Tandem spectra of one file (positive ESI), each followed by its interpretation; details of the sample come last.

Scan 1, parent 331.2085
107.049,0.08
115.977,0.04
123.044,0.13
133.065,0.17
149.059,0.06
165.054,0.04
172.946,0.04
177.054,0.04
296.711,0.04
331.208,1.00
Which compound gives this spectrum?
Tentatively PPG (5), CC(O)COC(C)COC(C)COC(C)COC(C)CO (C15H32O6, [M+Na]+). Class: Organooxygen compounds. This ion alone may not settle the call. (p = 0.50). Elutes at 3.0 min.
Peak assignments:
  107.049 C7H7O+
  123.044 C7H7O2+
  133.065 C9H9O+
  331.208 precursor

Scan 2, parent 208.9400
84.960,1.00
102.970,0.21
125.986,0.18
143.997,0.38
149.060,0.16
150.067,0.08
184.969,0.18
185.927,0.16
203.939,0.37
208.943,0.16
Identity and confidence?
Likely inorganic or metal-containing ion. (p = 0.80). Elutes at 3.8 min.

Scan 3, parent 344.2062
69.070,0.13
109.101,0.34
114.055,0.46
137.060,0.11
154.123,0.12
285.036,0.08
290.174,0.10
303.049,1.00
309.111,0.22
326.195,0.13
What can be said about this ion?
Ion formula C17H30NO6+; adduct and structure open. Elutes at 3.2 min.

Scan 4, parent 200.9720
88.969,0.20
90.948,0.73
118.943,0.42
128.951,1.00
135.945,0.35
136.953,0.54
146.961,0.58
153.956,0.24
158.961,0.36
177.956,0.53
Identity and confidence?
Likely inorganic or metal-containing ion. (p = 0.80). Elutes at 3.0 min.

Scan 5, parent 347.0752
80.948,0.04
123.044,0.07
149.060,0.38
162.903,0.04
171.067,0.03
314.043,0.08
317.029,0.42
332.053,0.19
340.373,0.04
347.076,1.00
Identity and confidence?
Tentatively COc1c(O)c(OC)c2oc(-c3ccc(O)c(O)c3)cc(=O)c2c1O or a related isomer (C17H14O8, [M+H]+). (p = 0.62). Elutes at 3.9 min.
Peak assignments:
  123.044 C7H7O2+
  149.060 C9H9O2+
  314.043 C16H10O7+•
  317.029 C15H9O8+ (loss of C2H6)
  332.053 C16H12O8+•
  347.076 precursor

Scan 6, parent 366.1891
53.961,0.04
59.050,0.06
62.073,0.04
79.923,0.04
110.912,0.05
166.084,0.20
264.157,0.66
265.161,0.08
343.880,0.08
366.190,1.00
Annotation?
[M+Na]+ of C17H29NO6, probably CCC=C(C)C(O)C(C)C(=O)NCC(=O)C(C)C(O)C(C)C(=O)O. Class: Hydroxy acids and derivatives. (p = 0.75). Elutes at 3.5 min.
Possible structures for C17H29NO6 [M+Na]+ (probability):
  75% CCC=C(C)C(O)C(C)C(=O)NCC(=O)C(C)C(O)C(C)C(=O)O
  25% other
Peak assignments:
  59.050 C3H7O+
  166.084 C7H13NNaO2+
  264.157 C13H23NNaO3+
  366.190 precursor

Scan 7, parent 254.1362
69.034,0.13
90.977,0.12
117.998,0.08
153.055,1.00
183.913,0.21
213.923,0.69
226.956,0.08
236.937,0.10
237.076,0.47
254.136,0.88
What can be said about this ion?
Ion formula C11H21NNaO4+; adduct and structure open. This ion alone may not settle the call. Elutes at 3.4 min.

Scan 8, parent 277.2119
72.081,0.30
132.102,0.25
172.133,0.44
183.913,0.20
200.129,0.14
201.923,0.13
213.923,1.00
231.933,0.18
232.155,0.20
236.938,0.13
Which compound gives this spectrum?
Mass differences fit C2H7N to 232.155. Fragments with one fitting formula: 172.133 C9H18NO2+, 132.102 C6H14NO2+, 72.081 C4H10N+. Formula: undetermined. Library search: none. Elutes at 3.4 min.

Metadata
Mass spectrometer: Q-Exactive plus
Study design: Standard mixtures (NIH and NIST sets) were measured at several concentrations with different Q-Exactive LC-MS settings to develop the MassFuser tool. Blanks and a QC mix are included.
Preparation in this study: Standard mixtures injected at 5 or 25 uL on Q-Exactive Plus; MS1 resolution 17K or 35K; data-dependent MS2 TOP4 or TOP8.
Run type: standard
Method: MS1 resolution 35K, TOP4
Material: NIH standard mixture
Dose: concentration level 2
Project: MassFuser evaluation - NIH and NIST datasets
